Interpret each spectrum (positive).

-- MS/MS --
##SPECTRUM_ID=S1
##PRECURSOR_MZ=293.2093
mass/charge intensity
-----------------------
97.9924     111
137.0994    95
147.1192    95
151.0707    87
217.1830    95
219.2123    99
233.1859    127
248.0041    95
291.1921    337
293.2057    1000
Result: Ion formula probably C18H29O3+. A better scan would help confirm this. Retention 6.2 min.

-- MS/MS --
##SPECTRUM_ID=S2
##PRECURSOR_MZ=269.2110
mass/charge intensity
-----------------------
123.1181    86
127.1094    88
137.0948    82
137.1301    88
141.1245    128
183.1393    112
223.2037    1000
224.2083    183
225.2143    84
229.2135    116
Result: Ion formula probably C16H29O3+. Estimated probability 0.83. Retention 5.8 min.
Annotated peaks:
- 127.1094: C8H15O+
- 137.0948: C9H13O+
- 137.1301: C10H17+
- 223.2037: C15H27O+

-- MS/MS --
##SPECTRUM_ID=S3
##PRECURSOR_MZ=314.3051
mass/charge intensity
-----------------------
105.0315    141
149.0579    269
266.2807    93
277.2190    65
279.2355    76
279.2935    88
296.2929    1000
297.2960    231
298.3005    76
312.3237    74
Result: C19H40NO2+; most likely C19H39NO2 as [M+H]+. No structure assigned. Estimated probability 0.94. Retention 5.5 min.
Annotated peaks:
- 266.2807: C18H36N+
- 296.2929: C19H38NO+
Chance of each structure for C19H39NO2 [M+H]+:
- 2-(methylamino)octadec-4-ene-1,3-diol, CCCCCCCCCCCCCC=CC(O)C(CO)NC, p=0.25
- none of these, p=0.75

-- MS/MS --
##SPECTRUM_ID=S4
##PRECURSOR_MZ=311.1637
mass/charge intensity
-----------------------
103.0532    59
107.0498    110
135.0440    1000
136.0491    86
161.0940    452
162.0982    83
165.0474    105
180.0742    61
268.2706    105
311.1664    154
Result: Tentatively Avobenzone, COc1ccc(C(=O)CC(=O)c2ccc(C(C)(C)C)cc2)cc1 (C20H22O3, [M+H]+). Estimated probability 0.57. Retention 6.0 min.
Annotated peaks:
- 103.0532: C8H7+
- 107.0498: C7H7O+
- 135.0440: C8H7O2+
- 161.0940: C11H13O+
Chance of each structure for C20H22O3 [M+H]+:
- Avobenzone, COc1ccc(C(=O)CC(=O)c2ccc(C(C)(C)C)cc2)cc1, p=0.57
- 1-(3-tert-butylphenyl)-3-(4-methoxyphenyl)propane-1,3-dione, COc1ccc(C(=O)CC(=O)c2cccc(C(C)(C)C)c2)cc1, p=0.03
- 1-(4-tert-butylphenyl)-3-(3-methoxyphenyl)propane-1,3-dione, COc1cccc(C(=O)CC(=O)c2ccc(C(C)(C)C)cc2)c1, p=0.03
- none of these, p=0.37

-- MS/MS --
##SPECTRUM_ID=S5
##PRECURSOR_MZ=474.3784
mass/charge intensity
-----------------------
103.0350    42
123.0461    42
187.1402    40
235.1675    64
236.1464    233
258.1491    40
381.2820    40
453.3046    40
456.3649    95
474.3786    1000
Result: Ion formula probably C26H52NO6+. Retention 6.2 min.

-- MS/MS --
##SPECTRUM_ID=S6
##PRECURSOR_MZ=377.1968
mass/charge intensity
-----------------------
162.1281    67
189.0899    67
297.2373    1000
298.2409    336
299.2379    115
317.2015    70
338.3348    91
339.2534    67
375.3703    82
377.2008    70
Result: C16H34NaO6S+; most likely C16H34O6S as [M+Na]+. No structure assigned. Estimated probability 0.75. Retention 6.2 min.
Annotated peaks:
- 297.2373: C16H34NaO3+
Chance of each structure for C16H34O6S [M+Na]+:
- 2-(2-dodecoxyethoxy)ethyl hydrogen sulfate, CCCCCCCCCCCCOCCOCCOS(=O)(=O)O, p=0.46
- none of these, p=0.54

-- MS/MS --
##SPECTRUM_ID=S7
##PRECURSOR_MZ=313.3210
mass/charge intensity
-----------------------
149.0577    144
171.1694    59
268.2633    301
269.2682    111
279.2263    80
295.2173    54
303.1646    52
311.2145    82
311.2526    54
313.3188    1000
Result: Ion formula probably C19H41N2O+. A better scan would help confirm this. Retention 5.2 min.

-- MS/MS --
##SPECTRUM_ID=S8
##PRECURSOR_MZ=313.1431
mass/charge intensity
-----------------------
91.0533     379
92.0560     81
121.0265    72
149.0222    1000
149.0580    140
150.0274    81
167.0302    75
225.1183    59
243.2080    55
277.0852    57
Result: Ion formula probably C19H21O4+. A better scan would help confirm this. Estimated probability 0.83. Retention 6.2 min.
Annotated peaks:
- 91.0533: C7H7+
- 121.0265: C7H5O2+
- 149.0222: C8H5O3+
- 149.0580: C9H9O2+
Chance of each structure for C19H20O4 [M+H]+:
- Benzyl butyl phthalate, CCCCOC(=O)c1ccccc1C(=O)OCc1ccccc1, p=0.18
- 1-O-ethyl 2-O-(3-phenylpropyl) benzene-1,2-dicarboxylate, CCOC(=O)c1ccccc1C(=O)OCCCc1ccccc1, p=0.09
- 2-(1-phenylpentoxycarbonyl)benzoic acid, CCCCC(OC(=O)c1ccccc1C(=O)O)c1ccccc1, p=0.03
- none of these, p=0.70

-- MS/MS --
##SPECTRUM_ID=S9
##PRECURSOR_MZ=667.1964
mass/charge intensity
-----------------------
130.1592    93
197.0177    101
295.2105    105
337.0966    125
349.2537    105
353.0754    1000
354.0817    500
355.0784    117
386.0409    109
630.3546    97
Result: Ion formula probably C32H36NaO14+. A better scan would help confirm this. Estimated probability 0.80. Retention 5.4 min.
Annotated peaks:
- 197.0177: C10H6NaO3+
- 349.2537: C25H33O+

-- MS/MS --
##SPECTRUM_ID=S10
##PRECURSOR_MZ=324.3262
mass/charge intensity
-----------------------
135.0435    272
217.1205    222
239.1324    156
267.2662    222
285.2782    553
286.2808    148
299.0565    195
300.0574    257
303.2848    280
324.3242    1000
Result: Ion formula probably C21H42NO+. May be an in-source fragment. Much of the strong signal is not assigned to this ion. Retention 6.3 min.

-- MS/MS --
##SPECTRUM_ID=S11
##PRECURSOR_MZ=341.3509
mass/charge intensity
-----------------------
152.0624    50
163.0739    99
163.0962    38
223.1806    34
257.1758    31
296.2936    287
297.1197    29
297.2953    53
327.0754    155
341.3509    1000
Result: Ion formula probably C21H45N2O+. A better scan would help confirm this. Retention 5.8 min.

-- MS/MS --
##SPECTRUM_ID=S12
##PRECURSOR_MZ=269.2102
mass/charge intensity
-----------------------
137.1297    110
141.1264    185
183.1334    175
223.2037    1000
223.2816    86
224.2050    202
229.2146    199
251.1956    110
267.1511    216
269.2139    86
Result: Ion formula probably C16H29O3+. Estimated probability 0.60. Retention 5.9 min.
Annotated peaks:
- 141.1264: C9H17O+
- 223.2037: C15H27O+

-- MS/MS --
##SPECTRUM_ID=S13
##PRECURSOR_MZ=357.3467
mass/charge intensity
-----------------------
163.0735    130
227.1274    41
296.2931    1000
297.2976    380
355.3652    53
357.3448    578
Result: Tentatively 3-(hexadecanoylamino)-N,N-dimethylpropan-1-amine oxide, CCCCCCCCCCCCCCCC(=O)NCCC[N+](C)(C)[O-] or a related isomer (C21H44N2O2, [M+H]+). A better scan would help confirm this. Estimated probability 0.57. Retention 5.7 min.
Annotated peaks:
- 296.2931: C19H38NO+
- 357.3448: C21H45N2O2+ (precursor)
Chance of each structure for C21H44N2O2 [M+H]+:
- 3-(hexadecanoylamino)-N,N-dimethylpropan-1-amine oxide, CCCCCCCCCCCCCCCC(=O)NCCC[N+](C)(C)[O-], p=0.57
- none of these, p=0.43

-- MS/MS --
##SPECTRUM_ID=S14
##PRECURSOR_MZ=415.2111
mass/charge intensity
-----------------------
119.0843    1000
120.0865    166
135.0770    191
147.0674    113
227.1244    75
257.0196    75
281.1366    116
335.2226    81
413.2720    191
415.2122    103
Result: C24H31O6+; most likely C24H30O6 as [M+H]+. No structure assigned. Estimated probability 0.76. Retention 5.2 min.
Annotated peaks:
- 119.0843: C9H11+
- 227.1244: C12H19O4+
- 281.1366: C15H21O5+
- 415.2122: C24H31O6+ (precursor)

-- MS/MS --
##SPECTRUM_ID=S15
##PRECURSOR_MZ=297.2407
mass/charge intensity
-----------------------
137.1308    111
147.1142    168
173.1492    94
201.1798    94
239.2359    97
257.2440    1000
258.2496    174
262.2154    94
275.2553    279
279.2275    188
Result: Ion formula probably C18H33O3+. A better scan would help confirm this. Estimated probability 0.76. Retention 6.3 min.
Annotated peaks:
- 137.1308: C10H17+
- 147.1142: C11H15+
- 239.2359: C16H31O+
- 279.2275: C18H31O2+

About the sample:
Source: Homo sapiens
Instrument: maXis
Preparation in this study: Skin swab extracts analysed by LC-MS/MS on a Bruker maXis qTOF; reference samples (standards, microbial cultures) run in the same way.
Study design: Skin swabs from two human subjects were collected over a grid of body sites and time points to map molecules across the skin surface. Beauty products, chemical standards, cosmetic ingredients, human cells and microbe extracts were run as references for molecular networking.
Material: skin swab
Title: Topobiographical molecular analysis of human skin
